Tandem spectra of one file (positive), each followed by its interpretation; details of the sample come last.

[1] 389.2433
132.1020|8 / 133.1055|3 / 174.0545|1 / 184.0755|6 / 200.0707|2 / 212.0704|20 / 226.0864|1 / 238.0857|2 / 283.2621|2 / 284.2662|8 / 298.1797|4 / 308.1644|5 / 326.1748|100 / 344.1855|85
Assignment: Neutral losses: C2H7N to 344.1855. Formula candidates: C22H33N2O4+ 0.89. If right, neutral C22H32N2O4, [M+H]+. Assuming C22H33N2O4+: fragments: 344.1855 C20H26NO4+, 326.1748 C20H24NO3+, 308.1644 C20H22NO2+, 298.1797 C19H24NO2+, 212.0704 C13H10NO2+, 184.0755 C12H10NO+, 132.1020 C6H14NO2+. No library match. RT = 373 s

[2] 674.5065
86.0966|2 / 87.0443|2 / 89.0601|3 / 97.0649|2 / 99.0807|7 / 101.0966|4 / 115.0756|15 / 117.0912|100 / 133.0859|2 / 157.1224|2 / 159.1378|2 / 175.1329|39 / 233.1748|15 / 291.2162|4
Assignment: [M+NH4]+ of C33H68O12, probably PPG (11), CC(O)COC(C)COC(C)COC(C)COC(C)COC(C)COC(C)COC(C)COC(C)COC(C)COC(C)CO. RT = 377 s.
Possible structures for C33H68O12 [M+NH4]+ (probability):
  PPG (11), CC(O)COC(C)COC(C)COC(C)COC(C)COC(C)COC(C)COC(C)COC(C)COC(C)COC(C)CO 0.71
  something else 0.29
Fragment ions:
  99.0807 = C6H11O+
  115.0756 = C6H11O2+
  117.0912 = C6H13O2+
  175.1329 = C9H19O3+
  233.1748 = C12H25O4+

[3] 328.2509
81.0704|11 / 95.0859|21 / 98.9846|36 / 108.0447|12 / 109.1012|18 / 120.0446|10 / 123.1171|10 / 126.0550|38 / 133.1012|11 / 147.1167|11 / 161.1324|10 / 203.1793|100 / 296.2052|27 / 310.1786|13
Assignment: Small ions: 126.0550 C6H8NO2+, 123.1171 C9H15+, 109.1012 C8H13+, 108.0447 C6H6NO+, 95.0859 C7H11+, 81.0704 C6H9+. No formula scored well. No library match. RT = 378 s

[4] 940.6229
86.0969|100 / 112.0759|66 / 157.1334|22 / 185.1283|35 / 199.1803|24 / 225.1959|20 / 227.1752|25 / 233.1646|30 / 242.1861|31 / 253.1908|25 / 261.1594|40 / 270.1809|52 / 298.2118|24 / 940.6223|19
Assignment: Small ions: 157.1334 C8H17N2O+, 112.0759 C6H10NO+, 86.0969 C5H12N+. Possible markers: 86.0969 (leucine or isoleucine immonium). No formula scored well. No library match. RT = 387 s

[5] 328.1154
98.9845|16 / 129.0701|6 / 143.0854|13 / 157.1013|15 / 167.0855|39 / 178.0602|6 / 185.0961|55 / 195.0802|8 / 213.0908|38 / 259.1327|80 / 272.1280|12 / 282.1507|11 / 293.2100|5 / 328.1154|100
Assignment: Ion formula probably C16H19NNaO5+. RT = 388 s.
Fragment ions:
  129.0701 = C10H9+
  143.0854 = C11H11+
  157.1013 = C12H13+
  167.0855 = C13H11+
  185.0961 = C13H13O+
  195.0802 = C14H11O+
  213.0908 = C14H13O2+
  259.1327 = C16H19O3+
  328.1154 = precursor

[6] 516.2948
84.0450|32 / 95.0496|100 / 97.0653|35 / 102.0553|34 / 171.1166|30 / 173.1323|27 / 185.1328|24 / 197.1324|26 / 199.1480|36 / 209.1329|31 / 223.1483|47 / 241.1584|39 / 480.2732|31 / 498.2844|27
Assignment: Ion formula probably C29H42NO7+. Another ion of the same compound would help confirm this. RT = 390 s.
Fragment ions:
  84.0450 = C4H6NO+
  95.0496 = C6H7O+
  97.0653 = C6H9O+
  102.0553 = C4H8NO2+
  171.1166 = C13H15+
  173.1323 = C13H17+
  185.1328 = C14H17+
  197.1324 = C15H17+
  199.1480 = C15H19+
  209.1329 = C16H17+
  223.1483 = C17H19+
  241.1584 = C17H21O+
  480.2732 = C29H38NO5+
  498.2844 = C29H40NO6+

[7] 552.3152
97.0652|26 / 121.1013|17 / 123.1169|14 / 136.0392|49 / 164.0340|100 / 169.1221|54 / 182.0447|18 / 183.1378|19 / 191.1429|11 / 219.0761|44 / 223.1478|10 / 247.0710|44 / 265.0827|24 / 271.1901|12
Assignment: Ion formula probably C29H46NO9+. Another ion of the same compound would help confirm this. RT = 393 s.
Fragment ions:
  97.0652 = C6H9O+
  121.1013 = C9H13+
  123.1169 = C9H15+
  136.0392 = C7H6NO2+
  164.0340 = C8H6NO3+
  169.1221 = C10H17O2+
  182.0447 = C8H8NO4+
  183.1378 = C11H19O2+
  191.1429 = C13H19O+
  223.1478 = C17H19+
  271.1901 = C15H27O4+

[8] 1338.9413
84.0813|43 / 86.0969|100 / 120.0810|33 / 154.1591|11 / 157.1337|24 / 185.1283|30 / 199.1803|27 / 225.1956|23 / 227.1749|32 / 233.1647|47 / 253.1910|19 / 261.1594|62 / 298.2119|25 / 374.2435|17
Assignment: Small ions: 157.1337 C8H17N2O+, 154.1591 C10H20N+, 120.0810 C8H10N+, 86.0969 C5H12N+, 84.0813 C5H10N+. Possible markers: 120.0810 (phenylalanine immonium), 86.0969 (leucine or isoleucine immonium), 84.0813 (lysine or pipecolate immonium). No formula scored well. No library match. RT = 394 s

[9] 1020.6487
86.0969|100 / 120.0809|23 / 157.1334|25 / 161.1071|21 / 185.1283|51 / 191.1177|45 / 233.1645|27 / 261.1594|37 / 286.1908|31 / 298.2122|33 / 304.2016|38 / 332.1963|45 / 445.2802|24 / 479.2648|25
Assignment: Small ions: 161.1071 C10H13N2+, 157.1334 C8H17N2O+, 120.0809 C8H10N+, 86.0969 C5H12N+. Possible markers: 120.0809 (phenylalanine immonium), 86.0969 (leucine or isoleucine immonium). No formula scored well. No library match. RT = 395 s

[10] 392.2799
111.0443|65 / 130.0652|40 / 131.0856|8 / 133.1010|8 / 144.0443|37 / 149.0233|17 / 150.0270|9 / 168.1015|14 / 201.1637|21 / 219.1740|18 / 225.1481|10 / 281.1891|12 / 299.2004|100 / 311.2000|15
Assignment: Ion formula probably C23H38NO4+. RT = 396 s.
Fragment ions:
  111.0443 = C6H7O2+
  130.0652 = C9H8N+
  131.0856 = C10H11+
  133.1010 = C10H13+
  144.0443 = C9H6NO+
  149.0233 = C8H5O3+
  168.1015 = C9H14NO2+
  201.1637 = C15H21+
  219.1740 = C15H23O+
  225.1481 = C13H21O3+
  281.1891 = C20H25O+
  299.2004 = C20H27O2+
  311.2000 = C21H27O2+

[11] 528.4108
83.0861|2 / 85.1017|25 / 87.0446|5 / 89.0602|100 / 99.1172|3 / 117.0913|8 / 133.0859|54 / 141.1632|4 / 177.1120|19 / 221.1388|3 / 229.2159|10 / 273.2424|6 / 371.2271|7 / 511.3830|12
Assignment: [M+NH4]+ of C26H54O9; a weak lead is CCCCCCCCCCOCCOCCOCCOCCOCCOCCOCCOCCO or something close to it. RT = 400 s.
Possible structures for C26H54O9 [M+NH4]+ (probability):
  CCCCCCCCCCOCCOCCOCCOCCOCCOCCOCCOCCO 0.70
  something else 0.30
Fragment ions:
  85.1017 = C6H13+
  87.0446 = C4H7O2+
  89.0602 = C4H9O2+
  117.0913 = C6H13O2+
  133.0859 = C6H13O3+
  141.1632 = C10H21+
  177.1120 = C8H17O4+
  229.2159 = C14H29O2+
  273.2424 = C16H33O3+
  371.2271 = C16H35O9+
  511.3830 = C26H55O9+

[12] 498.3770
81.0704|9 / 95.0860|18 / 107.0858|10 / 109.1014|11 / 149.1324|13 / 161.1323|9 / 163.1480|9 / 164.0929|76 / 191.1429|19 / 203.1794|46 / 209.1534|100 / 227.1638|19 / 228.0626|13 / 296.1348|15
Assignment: Ion C28H52NO6+, likely [M+NH4]+ of C28H48O6; structure open. RT = 400 s.
Fragment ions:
  81.0704 = C6H9+
  95.0860 = C7H11+
  107.0858 = C8H11+
  109.1014 = C8H13+
  149.1324 = C11H17+
  161.1323 = C12H17+
  163.1480 = C12H19+
  191.1429 = C13H19O+
  203.1794 = C15H23+
  209.1534 = C13H21O2+
  227.1638 = C13H23O3+
  228.0626 = C10H12O6+•

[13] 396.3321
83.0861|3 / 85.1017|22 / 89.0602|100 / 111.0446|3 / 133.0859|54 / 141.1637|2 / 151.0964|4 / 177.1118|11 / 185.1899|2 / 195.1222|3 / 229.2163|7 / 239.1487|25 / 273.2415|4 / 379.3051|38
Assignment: [M+NH4]+ of C20H42O6; a weak lead is 2-[2-[2-[2-(2-decoxyethoxy)ethoxy]ethoxy]ethoxy]ethanol, CCCCCCCCCCOCCOCCOCCOCCOCCO or something close to it. RT = 402 s.
Possible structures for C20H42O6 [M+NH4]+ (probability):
  2-[2-[2-[2-(2-decoxyethoxy)ethoxy]ethoxy]ethoxy]ethanol, CCCCCCCCCCOCCOCCOCCOCCOCCO 0.51
  CCCCC(C)CCCCOCCOCCOCCOCCOCCO 0.06
  CCCCCCC(C)CCOCCOCCOCCOCCOCCO 0.05
  CC(C)CCCCCCCOCCOCCOCCOCCOCCO 0.04
  CCCCCC(C)CCCOCCOCCOCCOCCOCCO 0.04
  something else 0.30
Fragment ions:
  85.1017 = C6H13+
  89.0602 = C4H9O2+
  133.0859 = C6H13O3+
  177.1118 = C8H17O4+
  239.1487 = C10H23O6+
  379.3051 = C20H43O6+

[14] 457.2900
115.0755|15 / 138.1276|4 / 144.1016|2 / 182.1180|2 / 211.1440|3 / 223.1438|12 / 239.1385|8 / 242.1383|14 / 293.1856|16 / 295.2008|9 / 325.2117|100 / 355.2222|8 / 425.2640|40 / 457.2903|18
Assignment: Ion formula probably C23H41N2O7+. RT = 405 s.
Fragment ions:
  115.0755 = C6H11O2+
  223.1438 = C12H19N2O2+
  239.1385 = C12H19N2O3+
  242.1383 = C12H20NO4+
  293.1856 = C16H25N2O3+
  295.2008 = C16H27N2O3+
  325.2117 = C17H29N2O4+
  355.2222 = C18H31N2O5+
  425.2640 = C22H37N2O6+
  457.2903 = precursor

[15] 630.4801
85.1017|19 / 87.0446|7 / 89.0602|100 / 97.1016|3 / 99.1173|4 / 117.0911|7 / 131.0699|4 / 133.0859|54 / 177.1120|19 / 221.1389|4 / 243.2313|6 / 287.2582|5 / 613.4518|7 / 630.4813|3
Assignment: [M+NH4]+ of C31H64O11; a weak lead is CCCCCCCCCCCOCCOCCOCCOCCOCCOCCOCCOCCOCCOCCO or something close to it. RT = 406 s.
Possible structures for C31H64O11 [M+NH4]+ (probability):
  CCCCCCCCCCCOCCOCCOCCOCCOCCOCCOCCOCCOCCOCCO 0.58
  something else 0.42
Fragment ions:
  85.1017 = C6H13+
  87.0446 = C4H7O2+
  89.0602 = C4H9O2+
  117.0911 = C6H13O2+
  133.0859 = C6H13O3+
  177.1120 = C8H17O4+
  221.1389 = C10H21O5+
  243.2313 = C15H31O2+
  287.2582 = C17H35O3+
  613.4518 = C31H65O11+
  630.4813 = precursor

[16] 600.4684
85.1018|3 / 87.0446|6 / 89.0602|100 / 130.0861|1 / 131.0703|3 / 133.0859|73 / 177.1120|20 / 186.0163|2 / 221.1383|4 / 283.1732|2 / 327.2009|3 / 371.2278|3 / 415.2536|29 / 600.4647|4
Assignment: Likely Polidocanol, CCCCCCCCCCCCOCCOCCOCCOCCOCCOCCOCCOCCOCCO or a close isomer (C30H62O10, [M+NH4]+). RT = 407 s.
Possible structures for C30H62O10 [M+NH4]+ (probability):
  Polidocanol, CCCCCCCCCCCCOCCOCCOCCOCCOCCOCCOCCOCCOCCO 0.86
  something else 0.14
Fragment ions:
  87.0446 = C4H7O2+
  89.0602 = C4H9O2+
  133.0859 = C6H13O3+
  177.1120 = C8H17O4+
  221.1383 = C10H21O5+
  415.2536 = C18H39O10+
  600.4647 = precursor

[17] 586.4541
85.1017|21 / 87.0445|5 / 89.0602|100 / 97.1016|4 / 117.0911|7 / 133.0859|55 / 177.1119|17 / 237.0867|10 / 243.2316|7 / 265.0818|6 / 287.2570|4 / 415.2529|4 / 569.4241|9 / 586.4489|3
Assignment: [M+NH4]+ of C29H60O10; a weak lead is CCCCCCCCCCCOCCOCCOCCOCCOCCOCCOCCOCCOCCO or something close to it. RT = 408 s.
Possible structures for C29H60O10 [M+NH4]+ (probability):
  CCCCCCCCCCCOCCOCCOCCOCCOCCOCCOCCOCCOCCO 0.59
  something else 0.41
Fragment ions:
  85.1017 = C6H13+
  87.0445 = C4H7O2+
  89.0602 = C4H9O2+
  117.0911 = C6H13O2+
  133.0859 = C6H13O3+
  177.1119 = C8H17O4+
  243.2316 = C15H31O2+
  287.2570 = C17H35O3+
  415.2529 = C18H39O10+
  569.4241 = C29H61O10+
  586.4489 = precursor

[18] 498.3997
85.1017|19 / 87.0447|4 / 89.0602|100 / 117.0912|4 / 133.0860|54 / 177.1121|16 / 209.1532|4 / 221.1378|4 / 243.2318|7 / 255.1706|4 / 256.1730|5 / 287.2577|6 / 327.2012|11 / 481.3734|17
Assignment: [M+NH4]+ of C25H52O8; a weak lead is CCCCCCCCCCCOCCOCCOCCOCCOCCOCCOCCO or something close to it. Likely class: Organooxygen compounds. RT = 409 s.
Possible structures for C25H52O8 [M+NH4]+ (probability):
  CCCCCCCCCCCOCCOCCOCCOCCOCCOCCOCCO 0.55
  something else 0.45
Fragment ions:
  85.1017 = C6H13+
  89.0602 = C4H9O2+
  117.0912 = C6H13O2+
  133.0860 = C6H13O3+
  177.1121 = C8H17O4+
  243.2318 = C15H31O2+
  327.2012 = C14H31O8+
  481.3734 = C25H53O8+

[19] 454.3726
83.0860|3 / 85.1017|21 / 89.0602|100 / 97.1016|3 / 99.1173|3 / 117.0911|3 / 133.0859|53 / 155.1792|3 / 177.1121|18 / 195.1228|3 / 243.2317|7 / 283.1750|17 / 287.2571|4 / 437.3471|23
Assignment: [M+NH4]+ of C23H48O7; a weak lead is CCCCCCCCCCCOCCOCCOCCOCCOCCOCCO or something close to it. RT = 409 s.
Possible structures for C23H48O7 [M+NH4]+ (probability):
  CCCCCCCCCCCOCCOCCOCCOCCOCCOCCO 0.66
  something else 0.34
Fragment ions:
  85.1017 = C6H13+
  89.0602 = C4H9O2+
  133.0859 = C6H13O3+
  177.1121 = C8H17O4+
  243.2317 = C15H31O2+
  283.1750 = C12H27O7+
  437.3471 = C23H49O7+

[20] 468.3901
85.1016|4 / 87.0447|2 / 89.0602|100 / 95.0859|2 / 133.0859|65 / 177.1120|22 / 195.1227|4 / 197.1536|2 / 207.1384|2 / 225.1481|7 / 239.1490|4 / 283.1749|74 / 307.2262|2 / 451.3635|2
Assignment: Ion C24H54NO7+, likely [M+NH4]+ of C24H50O7; structure open. Likely class: Organooxygen compounds. RT = 410 s.
Possible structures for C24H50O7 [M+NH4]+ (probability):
  Hexaethylene glycol monododecyl ether, CCCCCCCCCCCCOCCOCCOCCOCCOCCOCCO 0.38
  CCCCCCCCCCC(C)OCCOCCOCCOCCOCCOCCO (in silico) 0.05
  something else 0.57
Fragment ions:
  225.1481 = C13H21O3+
  239.1490 = C10H23O6+
  283.1749 = C12H27O7+

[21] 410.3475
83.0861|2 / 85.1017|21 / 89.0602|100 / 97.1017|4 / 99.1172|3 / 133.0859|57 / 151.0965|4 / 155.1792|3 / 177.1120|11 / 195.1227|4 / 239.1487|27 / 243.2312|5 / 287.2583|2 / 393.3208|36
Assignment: [M+NH4]+ of C21H44O6; a weak lead is 2-[2-[2-[2-(2-undecoxyethoxy)ethoxy]ethoxy]ethoxy]ethanol, CCCCCCCCCCCOCCOCCOCCOCCOCCO or something close to it. RT = 410 s.
Possible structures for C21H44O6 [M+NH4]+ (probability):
  2-[2-[2-[2-(2-undecoxyethoxy)ethoxy]ethoxy]ethoxy]ethanol, CCCCCCCCCCCOCCOCCOCCOCCOCCO 0.66
  CC(C)CCCCCCCCOCCOCCOCCOCCOCCO 0.05
  something else 0.29
Fragment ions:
  85.1017 = C6H13+
  151.0965 = C6H15O4+
  239.1487 = C10H23O6+
  393.3208 = C21H45O6+

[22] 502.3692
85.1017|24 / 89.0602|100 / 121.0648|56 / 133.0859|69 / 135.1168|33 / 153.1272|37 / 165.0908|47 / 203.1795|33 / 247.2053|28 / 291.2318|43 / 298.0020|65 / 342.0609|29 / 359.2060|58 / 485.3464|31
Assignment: Small ions: 153.1272 C10H17O+, 135.1168 C10H15+, 133.0859 C6H13O3+, 121.0648 C8H9O+, 89.0602 C4H9O2+, 85.1017 C6H13+. Possible markers: 133.0859 (polyethylene glycol unit), 89.0602 (polyethylene glycol unit). No formula scored well. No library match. RT = 412 s

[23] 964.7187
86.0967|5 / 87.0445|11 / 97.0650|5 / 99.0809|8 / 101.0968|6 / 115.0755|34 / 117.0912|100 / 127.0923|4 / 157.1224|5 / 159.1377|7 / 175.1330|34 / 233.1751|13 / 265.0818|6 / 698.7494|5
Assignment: [M+NH4]+ of C48H98O17, probably CC(O)COC(C)COC(C)COC(C)COC(C)COC(C)COC(C)COC(C)COC(C)COC(C)COC(C)COC(C)COC(C)COC(C)COC(C)COC(C)CO. RT = 413 s.
Possible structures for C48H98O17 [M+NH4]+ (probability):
  CC(O)COC(C)COC(C)COC(C)COC(C)COC(C)COC(C)COC(C)COC(C)COC(C)COC(C)COC(C)COC(C)COC(C)COC(C)COC(C)CO 0.74
  something else 0.26
Fragment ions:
  87.0445 = C4H7O2+
  97.0650 = C6H9O+
  99.0809 = C6H11O+
  101.0968 = C6H13O+
  115.0755 = C6H11O2+
  117.0912 = C6H13O2+
  157.1224 = C9H17O2+
  159.1377 = C9H19O2+
  175.1330 = C9H19O3+
  233.1751 = C12H25O4+

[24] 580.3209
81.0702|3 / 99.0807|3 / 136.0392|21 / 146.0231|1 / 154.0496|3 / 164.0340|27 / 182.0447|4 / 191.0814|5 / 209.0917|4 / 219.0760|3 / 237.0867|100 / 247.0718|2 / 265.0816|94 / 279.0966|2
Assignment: Ion C29H46N3O9+, likely [M+NH4]+ of C29H42N2O9; structure open. RT = 415 s.
Possible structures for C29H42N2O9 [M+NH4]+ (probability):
  Antimycin A15, CCCCCCC1C(=O)OC(C)C(NC(=O)c2cccc(NC=O)c2O)C(=O)OC(C)C1OC(=O)CCC(C)C 0.06
  CCCCCCC1C(=O)OC(C)C(NC(=O)c2cccc(NC=O)c2O)C(=O)OC(C)C1OC(=O)CCCCC 0.04
  something else 0.90
Fragment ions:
  136.0392 = C7H6NO2+
  164.0340 = C8H6NO3+
  191.0814 = C10H11N2O2+
  209.0917 = C10H13N2O3+
  237.0867 = C11H13N2O4+
  265.0816 = C12H13N2O5+

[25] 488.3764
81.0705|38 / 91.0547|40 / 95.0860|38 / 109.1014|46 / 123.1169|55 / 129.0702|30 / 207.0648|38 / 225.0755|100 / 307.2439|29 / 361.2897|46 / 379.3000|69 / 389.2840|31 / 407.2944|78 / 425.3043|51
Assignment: Small ions: 129.0702 C10H9+, 123.1169 C9H15+, 109.1014 C8H13+, 95.0860 C7H11+, 91.0547 C7H7+. Possible markers: 91.0547 (benzyl or tropylium). No formula scored well. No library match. RT = 415 s

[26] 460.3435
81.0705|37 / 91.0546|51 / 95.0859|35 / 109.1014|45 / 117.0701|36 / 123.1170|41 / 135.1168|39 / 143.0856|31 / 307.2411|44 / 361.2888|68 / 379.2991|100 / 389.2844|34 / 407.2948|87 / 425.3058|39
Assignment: Neutral losses: H2O + NH3 to 425.3058. Small ions: 143.0856 C11H11+, 135.1168 C10H15+, 123.1170 C9H15+, 117.0701 C9H9+, 109.1014 C8H13+, 95.0859 C7H11+, 91.0546 C7H7+. Possible markers: 91.0546 (benzyl or tropylium). Formula candidates: C28H46NO4+ 0.43. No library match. RT = 416 s

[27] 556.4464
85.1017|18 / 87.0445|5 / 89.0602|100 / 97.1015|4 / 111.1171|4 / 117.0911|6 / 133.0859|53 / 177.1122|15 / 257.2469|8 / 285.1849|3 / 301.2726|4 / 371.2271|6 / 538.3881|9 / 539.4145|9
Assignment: Small ions: 133.0859 C6H13O3+, 117.0911 C6H13O2+, 89.0602 C4H9O2+, 87.0445 C4H7O2+, 85.1017 C6H13+. Possible markers: 133.0859 (polyethylene glycol unit), 89.0602 (polyethylene glycol unit). No formula scored well. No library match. RT = 416 s

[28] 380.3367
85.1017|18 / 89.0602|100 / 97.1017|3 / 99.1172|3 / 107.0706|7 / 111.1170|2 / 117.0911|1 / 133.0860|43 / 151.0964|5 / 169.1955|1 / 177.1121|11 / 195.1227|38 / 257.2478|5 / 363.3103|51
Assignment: Likely 3,6,9,12-Tetraoxatetracosan-1-ol, CCCCCCCCCCCCOCCOCCOCCOCCO or a close isomer (C20H42O5, [M+NH4]+). RT = 419 s.
Possible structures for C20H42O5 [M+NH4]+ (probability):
  3,6,9,12-Tetraoxatetracosan-1-ol, CCCCCCCCCCCCOCCOCCOCCOCCO 0.73
  2-[2-[2-[2-(3-methylundecoxy)ethoxy]ethoxy]ethoxy]ethanol, CCCCCCCCC(C)CCOCCOCCOCCOCCO 0.06
  something else 0.21
Fragment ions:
  85.1017 = C6H13+
  107.0706 = C4H11O3+
  151.0964 = C6H15O4+
  195.1227 = C8H19O5+
  363.3103 = C20H43O5+

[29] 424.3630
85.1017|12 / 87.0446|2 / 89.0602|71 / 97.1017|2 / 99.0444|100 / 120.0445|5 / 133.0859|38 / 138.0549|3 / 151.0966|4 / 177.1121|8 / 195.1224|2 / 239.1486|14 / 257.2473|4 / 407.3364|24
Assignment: [M+NH4]+ of C22H46O6; a weak lead is Laureth-5, CCCCCCCCCCCCOCCOCCOCCOCCOCCO or something close to it. RT = 419 s.
Possible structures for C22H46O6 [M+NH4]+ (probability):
  Laureth-5, CCCCCCCCCCCCOCCOCCOCCOCCOCCO 0.65
  something else 0.35
Fragment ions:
  85.1017 = C6H13+
  99.0444 = C5H7O2+
  239.1486 = C10H23O6+
  407.3364 = C22H47O6+

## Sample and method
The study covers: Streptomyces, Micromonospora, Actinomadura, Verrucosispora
Instrument: Q Exactive
Material: bacterial culture crude extract
Strain: PTE-040
Medium: medium A1
Extract: ethyl acetate
Time: 7 days
Method: Q Exactive, C18, positive mode
Study: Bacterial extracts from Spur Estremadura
